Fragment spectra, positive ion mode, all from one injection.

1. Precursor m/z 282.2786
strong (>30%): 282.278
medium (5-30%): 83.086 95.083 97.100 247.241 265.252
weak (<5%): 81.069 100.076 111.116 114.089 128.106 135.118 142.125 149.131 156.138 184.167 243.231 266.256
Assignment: The ion is C18H36NO+. Elutes at 430 s.

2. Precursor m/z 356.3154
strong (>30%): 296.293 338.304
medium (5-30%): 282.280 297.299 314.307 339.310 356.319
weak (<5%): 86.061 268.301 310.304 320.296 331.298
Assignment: Likely formula C21H41NO3 ([M+H]+, ion C21H42NO3+). (p = 0.83). Elutes at 428 s.
Peak formulas, by exact mass: 338.304 = C21H40NO2+; 296.293 = C19H38NO+

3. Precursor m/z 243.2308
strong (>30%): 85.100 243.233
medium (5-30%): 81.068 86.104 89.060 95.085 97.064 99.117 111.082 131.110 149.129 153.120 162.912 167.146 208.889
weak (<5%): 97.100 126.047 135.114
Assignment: Likely formula C15H30O2 ([M+H]+, ion C15H31O2+). Class: Fatty Acyls. (p = 0.86). Elutes at 430 s.
Peak formulas, by exact mass: 99.117 = C7H15+; 97.100 = C7H13+; 97.064 = C6H9O+; 95.085 = C7H11+; 85.100 = C6H13+; 81.068 = C6H9+

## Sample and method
Sample origin: Homo sapiens
Acquired on: maXis
Study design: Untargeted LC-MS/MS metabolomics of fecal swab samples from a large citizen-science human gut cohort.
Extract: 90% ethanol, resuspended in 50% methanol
Material: feces
Data set: AmericanGut3K dataset
